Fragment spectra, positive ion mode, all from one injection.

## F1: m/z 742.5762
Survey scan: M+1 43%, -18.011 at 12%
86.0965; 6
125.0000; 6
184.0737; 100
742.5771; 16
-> Fragment formulas: 184.0737 C5H15NO4P+, 125.0000 C2H6O4P+, 86.0965 C5H12N+. Probably PC O-34:3, C42H80NO7P, as [M+H]+. Retention time: 430 s. Energy setting: 35.

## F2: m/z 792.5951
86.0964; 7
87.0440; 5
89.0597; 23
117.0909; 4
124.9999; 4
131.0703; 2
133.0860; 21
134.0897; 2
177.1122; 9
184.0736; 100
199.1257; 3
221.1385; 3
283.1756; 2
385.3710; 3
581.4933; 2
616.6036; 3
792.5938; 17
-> By mass alone: 89.0597 C4H9O2+, 86.0964 C5H12N+. Possible markers: 89.0597 (polyethylene glycol unit). No formula scored well. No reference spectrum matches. The spectrum may be mixed. Retention time: 423 s. Energy setting: 35.

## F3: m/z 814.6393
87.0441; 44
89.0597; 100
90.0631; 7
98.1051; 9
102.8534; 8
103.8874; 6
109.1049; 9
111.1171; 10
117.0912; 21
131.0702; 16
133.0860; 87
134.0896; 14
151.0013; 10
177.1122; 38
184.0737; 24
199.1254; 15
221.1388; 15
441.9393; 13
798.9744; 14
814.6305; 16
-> By mass alone: 117.0912 C6H13O2+, 89.0597 C4H9O2+, 87.0441 C4H7O2+. Possible markers: 89.0597 (polyethylene glycol unit). No formula scored well. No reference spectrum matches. Retention time: 432 s. Energy setting: 35.

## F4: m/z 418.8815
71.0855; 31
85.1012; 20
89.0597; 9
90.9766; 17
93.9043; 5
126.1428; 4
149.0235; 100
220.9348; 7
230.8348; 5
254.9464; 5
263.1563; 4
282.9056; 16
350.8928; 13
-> By mass alone: 89.0597 C4H9O2+, 85.1012 C6H13+, 71.0855 C5H11+. No formula scored well. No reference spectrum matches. The spectrum may be mixed. Retention time: 419 s. Energy setting: 35.

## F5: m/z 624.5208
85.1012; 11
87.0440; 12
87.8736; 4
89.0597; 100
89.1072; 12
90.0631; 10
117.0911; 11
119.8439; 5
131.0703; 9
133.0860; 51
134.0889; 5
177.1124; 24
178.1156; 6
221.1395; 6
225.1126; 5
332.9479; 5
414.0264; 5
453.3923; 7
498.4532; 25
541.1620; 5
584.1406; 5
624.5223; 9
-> Fragments: 498.4532 C30H60NO4+, 87.0440 C4H7O2+. Tentative composition C37H70NO6+. The spectrum may be mixed. Retention time: 421 s. Energy setting: 35.

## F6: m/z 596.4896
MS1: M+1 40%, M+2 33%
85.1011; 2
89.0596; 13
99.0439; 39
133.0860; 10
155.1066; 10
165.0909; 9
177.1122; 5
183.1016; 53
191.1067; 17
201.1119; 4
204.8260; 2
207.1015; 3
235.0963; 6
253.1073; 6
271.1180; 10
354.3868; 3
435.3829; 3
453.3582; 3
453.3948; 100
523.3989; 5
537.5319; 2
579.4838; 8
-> Tentative composition C35H66NO6+. The call may need more than this one scan. Retention time: 424 s. Energy setting: 35.

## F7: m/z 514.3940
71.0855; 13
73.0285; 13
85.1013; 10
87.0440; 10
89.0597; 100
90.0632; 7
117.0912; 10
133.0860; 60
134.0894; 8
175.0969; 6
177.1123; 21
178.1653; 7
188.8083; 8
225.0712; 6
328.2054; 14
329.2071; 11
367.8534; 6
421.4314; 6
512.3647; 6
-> By mass alone: 89.0597 C4H9O2+, 73.0285 C3H5O2+, 71.0855 C5H11+. Possible markers: 89.0597 (polyethylene glycol unit). No formula scored well. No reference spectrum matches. Retention time: 421 s. Energy setting: 35.

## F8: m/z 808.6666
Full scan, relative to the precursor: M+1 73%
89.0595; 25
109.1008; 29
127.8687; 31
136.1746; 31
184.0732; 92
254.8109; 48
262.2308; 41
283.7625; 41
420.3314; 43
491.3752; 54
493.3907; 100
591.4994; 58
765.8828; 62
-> By mass alone: 109.1008 C8H13+, 89.0595 C4H9O2+. Possible markers: 89.0595 (polyethylene glycol unit). No formula scored well. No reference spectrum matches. Retention time: 423 s. Energy setting: 35.

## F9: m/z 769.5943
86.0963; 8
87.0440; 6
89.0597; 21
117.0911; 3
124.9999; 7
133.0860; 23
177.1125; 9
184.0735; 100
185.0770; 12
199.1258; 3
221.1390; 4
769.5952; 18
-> Probably PC O-36:4, C44H82NO7P, as [M+H]+. What was isolated is the M+1 isotope of that ion. The spectrum may be mixed. Retention time: 427 s. Energy setting: 35.

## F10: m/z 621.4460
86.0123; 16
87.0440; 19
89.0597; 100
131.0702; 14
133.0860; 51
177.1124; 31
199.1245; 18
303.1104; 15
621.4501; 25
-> By mass alone: 131.0702 C6H11O3+, 89.0597 C4H9O2+, 87.0440 C4H7O2+. Possible markers: 89.0597 (polyethylene glycol unit). No formula scored well. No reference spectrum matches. The spectrum may be mixed. Retention time: 429 s. Energy setting: 35.

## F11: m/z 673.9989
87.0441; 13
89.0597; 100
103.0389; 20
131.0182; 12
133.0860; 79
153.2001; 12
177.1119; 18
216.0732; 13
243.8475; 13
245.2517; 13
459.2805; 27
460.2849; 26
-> By mass alone: 103.0389 C4H7O3+, 89.0597 C4H9O2+, 87.0441 C4H7O2+. Possible markers: 89.0597 (polyethylene glycol unit). No formula scored well. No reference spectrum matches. Retention time: 419 s. Energy setting: 35.

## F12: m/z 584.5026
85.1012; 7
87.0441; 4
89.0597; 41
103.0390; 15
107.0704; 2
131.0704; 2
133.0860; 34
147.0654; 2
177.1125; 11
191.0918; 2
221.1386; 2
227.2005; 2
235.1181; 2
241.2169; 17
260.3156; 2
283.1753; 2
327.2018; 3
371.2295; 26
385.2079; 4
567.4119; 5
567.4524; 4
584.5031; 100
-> Probably Cer 36:3;O2, C36H67NO3, as [M+Na]+. Another ion of the same compound would help confirm this. The spectrum may be mixed. Retention time: 428 s. Energy setting: 35.

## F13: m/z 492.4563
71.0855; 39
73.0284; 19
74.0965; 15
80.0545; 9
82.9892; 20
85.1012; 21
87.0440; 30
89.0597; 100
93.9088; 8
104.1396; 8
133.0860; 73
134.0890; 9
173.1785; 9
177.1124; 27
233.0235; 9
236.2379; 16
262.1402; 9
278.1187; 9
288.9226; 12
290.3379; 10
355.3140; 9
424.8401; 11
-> By mass alone: 89.0597 C4H9O2+, 87.0440 C4H7O2+, 71.0855 C5H11+. Possible markers: 89.0597 (polyethylene glycol unit). No formula scored well. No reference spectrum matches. The spectrum may be mixed. Retention time: 419 s. Energy setting: 35.

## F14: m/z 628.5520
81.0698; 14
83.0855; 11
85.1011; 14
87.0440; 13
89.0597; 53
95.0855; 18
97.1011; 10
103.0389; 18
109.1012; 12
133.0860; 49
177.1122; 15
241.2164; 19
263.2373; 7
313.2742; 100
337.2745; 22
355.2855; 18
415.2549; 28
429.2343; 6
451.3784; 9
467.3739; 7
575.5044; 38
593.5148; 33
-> Losses from the precursor: H2O + NH3 to 593.5148. Peaks explained: 575.5044 C37H67O4+, 313.2742 C19H37O3+. Tentative composition C37H74NO6+. The spectrum may be mixed. Retention time: 431 s. Energy setting: 35.

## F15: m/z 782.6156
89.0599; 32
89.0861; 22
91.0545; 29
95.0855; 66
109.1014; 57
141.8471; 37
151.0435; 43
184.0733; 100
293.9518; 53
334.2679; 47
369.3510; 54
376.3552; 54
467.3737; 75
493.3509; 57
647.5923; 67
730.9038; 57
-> By mass alone: 109.1014 C8H13+, 95.0855 C7H11+, 89.0599 C4H9O2+. Possible markers: 89.0599 (polyethylene glycol unit). No formula scored well. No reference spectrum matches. Retention time: 429 s. Energy setting: 35.

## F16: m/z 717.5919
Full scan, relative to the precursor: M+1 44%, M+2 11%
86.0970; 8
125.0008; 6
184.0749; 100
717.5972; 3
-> Fragment formulas: 184.0749 C12H10NO+, 125.0008 C2H6O4P+, 86.0970 C5H12N+. A weak lead: SM 35:1;O2, C40H82N2O6P, [M]+. Retention time: 420 s. Energy setting: 35.

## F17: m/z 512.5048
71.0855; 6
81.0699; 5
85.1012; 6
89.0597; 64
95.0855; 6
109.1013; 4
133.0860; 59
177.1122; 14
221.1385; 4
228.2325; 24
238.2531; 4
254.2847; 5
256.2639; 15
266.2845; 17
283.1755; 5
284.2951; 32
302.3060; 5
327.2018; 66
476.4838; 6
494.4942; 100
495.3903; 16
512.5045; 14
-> Losses from the precursor: H2O to 494.4942. Ion C32H66NO3+, likely [M+H]+ of C32H65NO3; structure open. The spectrum may be mixed. Retention time: 428 s. Energy setting: 35.

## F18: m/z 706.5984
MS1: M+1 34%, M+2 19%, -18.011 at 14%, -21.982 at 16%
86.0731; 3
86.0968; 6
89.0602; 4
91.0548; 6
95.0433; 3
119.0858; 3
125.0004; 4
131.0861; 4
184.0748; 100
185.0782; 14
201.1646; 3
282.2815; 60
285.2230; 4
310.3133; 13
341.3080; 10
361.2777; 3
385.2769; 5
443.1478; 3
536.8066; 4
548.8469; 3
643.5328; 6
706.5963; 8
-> Tentative composition C39H82N2O6P+. What was isolated is the M+1 isotope of that ion. Retention time: 431 s. Energy setting: 35.

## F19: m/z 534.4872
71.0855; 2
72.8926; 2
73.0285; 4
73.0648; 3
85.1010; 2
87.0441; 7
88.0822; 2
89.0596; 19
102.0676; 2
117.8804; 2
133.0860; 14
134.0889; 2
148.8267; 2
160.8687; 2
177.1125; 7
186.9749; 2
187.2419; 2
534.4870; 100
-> Probably Cer 32:0;O2, C32H65NO3, as [M+Na]+. Another ion of the same compound would help confirm this. The spectrum may be mixed. Retention time: 430 s. Energy setting: 35.

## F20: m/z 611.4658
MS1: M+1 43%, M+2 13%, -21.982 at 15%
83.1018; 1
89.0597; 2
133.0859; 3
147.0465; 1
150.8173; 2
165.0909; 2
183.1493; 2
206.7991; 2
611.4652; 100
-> The ion is C37H64NaO5+. Another ion of the same compound would help confirm this. Retention time: 429 s. Energy setting: 35.

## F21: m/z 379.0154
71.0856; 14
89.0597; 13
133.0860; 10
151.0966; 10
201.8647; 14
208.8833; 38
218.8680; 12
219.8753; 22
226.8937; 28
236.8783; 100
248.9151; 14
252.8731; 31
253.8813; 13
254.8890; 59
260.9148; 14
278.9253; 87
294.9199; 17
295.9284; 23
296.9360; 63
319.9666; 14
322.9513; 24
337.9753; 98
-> Reads as inorganic or metal-containing ion. Retention time: 431 s. Energy setting: 35.

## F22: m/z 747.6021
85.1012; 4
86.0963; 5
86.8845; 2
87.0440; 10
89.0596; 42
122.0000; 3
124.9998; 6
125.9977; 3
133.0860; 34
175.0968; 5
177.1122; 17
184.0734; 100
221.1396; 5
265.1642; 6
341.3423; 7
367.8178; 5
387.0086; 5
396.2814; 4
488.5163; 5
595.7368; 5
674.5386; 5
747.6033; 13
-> By mass alone: 89.0596 C4H9O2+, 87.0440 C4H7O2+, 86.0963 C5H12N+. Possible markers: 89.0596 (polyethylene glycol unit). No formula scored well. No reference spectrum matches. The spectrum may be mixed. Retention time: 427 s. Energy setting: 35.

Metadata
Sample origin: Homo sapiens
Mass spectrometer: Obitrap ID-X Tribrid
Sample: decomposition stage: Fresh; material: tibial bone; clinical group: deceased body donor; time: 2-10 days (fresh, pre-placement); method: reversed-phase C18, positive ESI, lipidomics
Study: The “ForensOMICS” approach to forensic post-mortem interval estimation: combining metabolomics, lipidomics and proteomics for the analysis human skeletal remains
